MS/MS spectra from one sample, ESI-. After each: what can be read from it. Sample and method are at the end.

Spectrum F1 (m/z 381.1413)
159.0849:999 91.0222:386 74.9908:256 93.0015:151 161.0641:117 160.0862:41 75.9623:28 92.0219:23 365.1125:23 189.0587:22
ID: Ranked ion formulas (unconfirmed): C16H29O6S2- 0.09. Collision energy 27.5.

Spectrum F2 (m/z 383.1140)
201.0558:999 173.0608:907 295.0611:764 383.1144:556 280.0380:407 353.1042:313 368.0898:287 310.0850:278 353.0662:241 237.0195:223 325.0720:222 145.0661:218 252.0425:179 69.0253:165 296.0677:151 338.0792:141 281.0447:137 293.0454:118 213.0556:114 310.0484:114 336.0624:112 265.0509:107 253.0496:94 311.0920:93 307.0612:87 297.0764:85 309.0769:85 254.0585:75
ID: Mass differences fit CH2O to 353.1042. Fragments: 353.1042 C20H17O6-, 353.0662 C19H13O7-, 325.0720 C18H13O6-, 295.0611 C17H11O5-, 201.0558 C12H9O3-, 173.0608 C11H9O2-. Tentatively 4'-Demethyldeoxypodophyllotoxin, COc1cc(C2c3cc4c(cc3CC3COC(=O)C32)OCO4)cc(OC)c1O (C21H20O7, [M-H]-). (p = 0.50). Collision energy 27.5.
Ranked candidates for C21H20O7 [M-H]-: 4'-Demethyldeoxypodophyllotoxin, COc1cc(C2c3cc4c(cc3CC3COC(=O)C32)OCO4)cc(OC)c1O (0.50); COc1cc(C2C(C(C)=O)=C(C)Oc3cc4c(cc32)OCO4)cc(OC)c1O (0.04); none of these (0.46)

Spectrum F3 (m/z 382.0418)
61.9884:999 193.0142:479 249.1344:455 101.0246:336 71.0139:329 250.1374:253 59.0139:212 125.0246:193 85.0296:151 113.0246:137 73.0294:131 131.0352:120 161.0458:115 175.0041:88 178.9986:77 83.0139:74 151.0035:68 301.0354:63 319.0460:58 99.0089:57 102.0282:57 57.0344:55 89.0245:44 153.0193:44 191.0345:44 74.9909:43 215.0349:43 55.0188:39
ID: Fragments with one fitting formula: 131.0352 C5H7O4-, 125.0246 C6H5O3-, 113.0246 C5H5O3-, 101.0246 C4H5O3-, 85.0296 C4H5O2-, 73.0294 C3H5O2-, 71.0139 C3H3O2-, 59.0139 C2H3O2-. Collision energy 27.5.

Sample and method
Species named by the depositors: Schisandra chinensis
Acquired on: Q Exactive
Data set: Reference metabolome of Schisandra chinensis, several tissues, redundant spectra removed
